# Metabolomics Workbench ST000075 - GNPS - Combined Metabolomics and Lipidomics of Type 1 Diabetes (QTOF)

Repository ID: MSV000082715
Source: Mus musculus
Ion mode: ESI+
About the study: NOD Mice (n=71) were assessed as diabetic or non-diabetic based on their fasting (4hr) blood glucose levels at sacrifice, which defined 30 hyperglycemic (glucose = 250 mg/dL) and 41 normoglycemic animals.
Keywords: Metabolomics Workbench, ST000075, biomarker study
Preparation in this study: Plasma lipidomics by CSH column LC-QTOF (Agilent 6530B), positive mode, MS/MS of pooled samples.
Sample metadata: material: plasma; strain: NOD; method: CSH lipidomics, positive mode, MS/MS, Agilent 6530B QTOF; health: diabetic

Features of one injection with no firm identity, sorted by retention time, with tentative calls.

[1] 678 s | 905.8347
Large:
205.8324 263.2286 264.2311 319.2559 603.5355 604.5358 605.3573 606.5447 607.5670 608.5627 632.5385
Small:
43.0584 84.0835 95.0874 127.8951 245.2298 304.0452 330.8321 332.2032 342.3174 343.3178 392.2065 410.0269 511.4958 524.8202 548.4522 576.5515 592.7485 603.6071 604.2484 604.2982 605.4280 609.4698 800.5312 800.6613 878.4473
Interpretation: Composition C57H110NO6+; not identified further. What was isolated is the M+1 isotope of that ion.

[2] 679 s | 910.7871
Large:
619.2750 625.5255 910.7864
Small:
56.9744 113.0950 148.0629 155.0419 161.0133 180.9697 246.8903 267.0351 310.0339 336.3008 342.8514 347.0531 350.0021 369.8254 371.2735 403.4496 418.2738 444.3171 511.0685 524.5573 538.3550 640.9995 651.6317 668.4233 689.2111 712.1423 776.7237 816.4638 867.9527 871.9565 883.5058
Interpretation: Ion formula probably C58H104NO6+.

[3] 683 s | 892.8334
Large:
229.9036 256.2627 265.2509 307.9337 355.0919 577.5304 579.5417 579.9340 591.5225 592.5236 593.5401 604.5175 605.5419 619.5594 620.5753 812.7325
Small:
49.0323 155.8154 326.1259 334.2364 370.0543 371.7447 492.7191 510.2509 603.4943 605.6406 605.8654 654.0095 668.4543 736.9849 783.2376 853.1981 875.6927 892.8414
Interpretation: Composition C56H110NO6+; not identified further.

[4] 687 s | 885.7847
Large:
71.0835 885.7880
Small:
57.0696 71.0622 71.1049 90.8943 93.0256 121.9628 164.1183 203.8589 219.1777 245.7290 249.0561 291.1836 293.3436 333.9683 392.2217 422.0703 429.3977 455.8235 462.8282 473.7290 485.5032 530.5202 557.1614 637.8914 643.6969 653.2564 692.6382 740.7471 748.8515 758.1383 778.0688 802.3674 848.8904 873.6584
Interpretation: Composition C55H106NaO6+; not identified further. This ion alone may not settle the call.

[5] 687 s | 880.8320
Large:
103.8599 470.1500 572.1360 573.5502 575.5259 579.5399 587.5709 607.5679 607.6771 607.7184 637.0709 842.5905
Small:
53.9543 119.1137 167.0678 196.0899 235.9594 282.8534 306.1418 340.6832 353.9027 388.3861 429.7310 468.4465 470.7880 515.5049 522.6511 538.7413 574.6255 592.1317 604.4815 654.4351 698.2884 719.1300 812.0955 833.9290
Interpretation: Composition C55H110NO6+; not identified further.

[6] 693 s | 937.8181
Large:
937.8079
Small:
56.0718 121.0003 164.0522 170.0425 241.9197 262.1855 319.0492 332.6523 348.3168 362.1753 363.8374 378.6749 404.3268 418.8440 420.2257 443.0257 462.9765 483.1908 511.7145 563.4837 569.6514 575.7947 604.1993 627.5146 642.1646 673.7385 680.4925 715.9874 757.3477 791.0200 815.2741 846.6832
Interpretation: Composition C59H110NaO6+; not identified further. This ion alone may not settle the call.

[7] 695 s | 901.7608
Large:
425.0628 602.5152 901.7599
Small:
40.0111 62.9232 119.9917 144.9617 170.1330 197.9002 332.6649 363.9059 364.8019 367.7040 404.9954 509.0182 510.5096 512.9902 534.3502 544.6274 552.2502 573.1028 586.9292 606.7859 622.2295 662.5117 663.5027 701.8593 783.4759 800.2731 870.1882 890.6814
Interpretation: Ion formula probably C55H106KO6+. This ion alone may not settle the call.

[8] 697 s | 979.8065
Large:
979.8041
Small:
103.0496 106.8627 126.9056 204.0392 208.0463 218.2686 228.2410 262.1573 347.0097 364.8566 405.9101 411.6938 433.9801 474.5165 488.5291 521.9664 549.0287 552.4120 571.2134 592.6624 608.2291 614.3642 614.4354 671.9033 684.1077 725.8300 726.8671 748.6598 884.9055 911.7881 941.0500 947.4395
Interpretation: Ion formula probably C61H112KO6+. This ion alone may not settle the call.

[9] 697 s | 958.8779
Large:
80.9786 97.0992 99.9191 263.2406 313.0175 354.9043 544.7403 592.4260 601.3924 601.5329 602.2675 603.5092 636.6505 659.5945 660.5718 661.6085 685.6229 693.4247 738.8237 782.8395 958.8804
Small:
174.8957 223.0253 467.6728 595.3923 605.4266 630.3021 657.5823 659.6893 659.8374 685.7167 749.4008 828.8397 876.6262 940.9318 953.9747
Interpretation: Composition C61H116NO6+; not identified further.

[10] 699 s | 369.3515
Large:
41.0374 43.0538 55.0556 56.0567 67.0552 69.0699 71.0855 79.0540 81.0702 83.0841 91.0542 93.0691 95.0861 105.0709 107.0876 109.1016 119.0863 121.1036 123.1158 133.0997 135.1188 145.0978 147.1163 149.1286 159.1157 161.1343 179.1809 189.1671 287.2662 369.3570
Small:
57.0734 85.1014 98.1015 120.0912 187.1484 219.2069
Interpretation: Ion formula probably C27H45+. This scan alone may not settle the call.
Chance of each structure: Cholesterol, CC(C)CCCC(C)C1CCC2C3CC=C4CC(O)CCC4(C)C3CCC12C as [M+H-H2O]+ (0.16); CC1=CC2=CCC3C4CCC(C(C)CCCC(C)C)C4CCC3C2(C)CC1 as [M+H]+ (0.03); something else (0.81)
Annotated peaks: 43.0538 C3H7+; 69.0699 C5H9+; 71.0855 C5H11+; 79.0540 C6H7+; 81.0702 C6H9+; 85.1014 C6H13+; 91.0542 C7H7+; 93.0691 C7H9+; 95.0861 C7H11+; 109.1016 C8H13+; 119.0863 C9H11+; 123.1158 C9H15+; 147.1163 C11H15+; 159.1157 C12H15+; 187.1484 C14H19+ (loss of C13H26)

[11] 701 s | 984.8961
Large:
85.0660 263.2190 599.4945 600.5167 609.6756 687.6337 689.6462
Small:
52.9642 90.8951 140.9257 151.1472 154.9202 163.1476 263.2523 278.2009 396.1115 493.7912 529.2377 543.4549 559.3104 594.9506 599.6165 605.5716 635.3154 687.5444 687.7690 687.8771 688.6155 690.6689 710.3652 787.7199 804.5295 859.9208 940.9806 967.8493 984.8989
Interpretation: Composition C63H118NO6+; not identified further.

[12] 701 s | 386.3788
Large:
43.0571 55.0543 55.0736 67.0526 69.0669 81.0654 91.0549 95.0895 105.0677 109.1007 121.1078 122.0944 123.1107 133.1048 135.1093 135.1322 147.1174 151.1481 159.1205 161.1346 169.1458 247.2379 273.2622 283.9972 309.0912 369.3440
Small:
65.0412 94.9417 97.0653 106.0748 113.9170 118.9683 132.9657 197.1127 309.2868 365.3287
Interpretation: Composition C27H48N+; not identified further. Much of the strong signal is not assigned to this ion.

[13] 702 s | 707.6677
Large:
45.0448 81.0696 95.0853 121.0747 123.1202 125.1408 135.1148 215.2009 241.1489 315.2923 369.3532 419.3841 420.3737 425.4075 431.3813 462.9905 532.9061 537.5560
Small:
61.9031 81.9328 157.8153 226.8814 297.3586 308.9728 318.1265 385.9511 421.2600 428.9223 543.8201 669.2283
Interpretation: Ion formula probably C49H87O2+. Much of the strong signal is not assigned to this ion.

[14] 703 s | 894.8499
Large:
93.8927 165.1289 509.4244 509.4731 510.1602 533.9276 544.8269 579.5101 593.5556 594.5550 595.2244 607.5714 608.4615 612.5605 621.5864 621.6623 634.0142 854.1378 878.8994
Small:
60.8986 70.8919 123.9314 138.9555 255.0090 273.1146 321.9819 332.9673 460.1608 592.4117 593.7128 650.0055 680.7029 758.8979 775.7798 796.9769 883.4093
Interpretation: Composition C56H112NO6+; not identified further.

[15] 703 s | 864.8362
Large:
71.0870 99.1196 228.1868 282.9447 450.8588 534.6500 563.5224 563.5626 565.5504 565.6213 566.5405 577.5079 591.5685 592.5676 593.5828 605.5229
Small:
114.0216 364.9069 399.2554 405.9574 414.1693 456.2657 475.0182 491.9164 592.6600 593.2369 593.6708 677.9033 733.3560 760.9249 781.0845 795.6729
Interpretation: Ion formula probably C55H110NO5+.

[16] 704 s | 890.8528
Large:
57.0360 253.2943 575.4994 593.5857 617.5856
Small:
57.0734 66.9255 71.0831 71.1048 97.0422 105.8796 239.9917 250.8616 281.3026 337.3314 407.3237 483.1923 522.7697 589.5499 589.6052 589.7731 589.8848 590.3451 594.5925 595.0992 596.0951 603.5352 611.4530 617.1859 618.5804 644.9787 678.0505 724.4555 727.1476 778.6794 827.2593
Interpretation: Ion formula probably C57H112NO5+.
Annotated peaks: 593.5857 C39H77O3+; 617.5856 C41H77O3+
